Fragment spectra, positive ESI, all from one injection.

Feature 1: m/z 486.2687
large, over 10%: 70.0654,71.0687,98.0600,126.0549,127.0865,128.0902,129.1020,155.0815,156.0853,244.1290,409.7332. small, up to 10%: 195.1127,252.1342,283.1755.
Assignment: Fragments with one fitting formula: 155.0815 C7H11N2O2+, 129.1020 C6H13N2O+, 127.0865 C6H11N2O+, 126.0549 C6H8NO2+, 98.0600 C5H8NO+, 70.0654 C4H8N+. Often a marker: 70.0654 (proline immonium); isomers are possible. No formula scored well. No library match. tR 0.7 min.

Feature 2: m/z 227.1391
large, over 10%: 59.0496 [C3H7O+],89.0597,103.0754 [C5H11O2+],107.0703 [C4H11O3+],133.0859,151.0966,209.1395. small, up to 10%: 90.0632,134.0894,147.1015 [C7H15O3+ loss of C4H4N2],163.9406,181.9511,203.9382,227.1391 [precursor].
Assignment: Tentative composition C11H19N2O3+. This scan alone may not settle the call. Confidence 0.89. tR 0.9 min.
Candidates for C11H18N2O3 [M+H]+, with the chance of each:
CC(C)CC1N=C(O)C2CCC(O)N2C1=O, p=0.12
none of these, p=0.88

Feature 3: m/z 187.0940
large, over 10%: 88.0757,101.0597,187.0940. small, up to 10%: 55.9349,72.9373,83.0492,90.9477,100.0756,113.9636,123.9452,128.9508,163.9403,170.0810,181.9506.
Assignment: Ion formula C7H16NaO4+; adduct and structure open. Another ion of the same compound would help confirm this. tR 0.5 min.

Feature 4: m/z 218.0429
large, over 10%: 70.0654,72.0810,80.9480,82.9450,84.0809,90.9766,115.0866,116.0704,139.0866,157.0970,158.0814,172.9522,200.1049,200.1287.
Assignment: No formula scored well. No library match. tR 0.3 min.

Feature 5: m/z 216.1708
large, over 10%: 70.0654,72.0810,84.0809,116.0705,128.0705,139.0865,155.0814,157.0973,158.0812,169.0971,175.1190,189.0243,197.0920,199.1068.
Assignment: Tentative composition C10H22N3O2+. Another ion of the same compound would help confirm this. tR 0.3 min.

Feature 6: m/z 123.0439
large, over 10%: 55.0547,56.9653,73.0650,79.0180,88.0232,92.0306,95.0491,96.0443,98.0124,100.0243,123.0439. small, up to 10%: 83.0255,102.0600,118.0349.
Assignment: Tentative composition C7H7O2+. May be an in-source fragment. tR 0.4 min.

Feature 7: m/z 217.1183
large, over 10%: 70.0654 [C4H8N+],72.0810 [C4H10N+],84.9598,88.0758 [C4H10NO+ (*CCNC(C)=O)],98.0600 [C5H8NO+],100.0757 [C5H10NO+ (*CCCNC(C)=O)],112.0757 [C6H10NO+],139.0865 [C7H11N2O+ loss of C2H6O3],154.0863 [C8H12NO2+ loss of CH5NO2],158.0812 [C7H12NO3+ loss of C2H5NO],182.0811 [C9H12NO3+ loss of H2O + NH3],199.1073 [C9H15N2O3+ loss of H2O],200.1278,217.1180 [precursor].
Assignment: [M+H]+ of C9H16N2O4, probably 2,5-Bis(acetylamino)pentanoic acid, CC(=O)NCCCC(NC(C)=O)C(=O)O. Confidence 0.78. tR 0.4 min.
Candidates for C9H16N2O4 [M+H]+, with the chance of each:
2,5-Bis(acetylamino)pentanoic acid, CC(=O)NCCCC(NC(C)=O)C(=O)O, p=0.78
none of these, p=0.22

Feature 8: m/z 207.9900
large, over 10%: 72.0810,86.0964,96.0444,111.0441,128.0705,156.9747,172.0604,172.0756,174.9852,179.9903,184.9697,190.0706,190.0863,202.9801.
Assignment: No formula scored well. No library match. tR 0.3 min.

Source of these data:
Sample origin: Homo sapiens
MS platform: Q Exactive
Sample metadata: time: 12:00 h; extract: 80% methanol; material: saliva
Data set: SEED - Saliva Dataset
Accession: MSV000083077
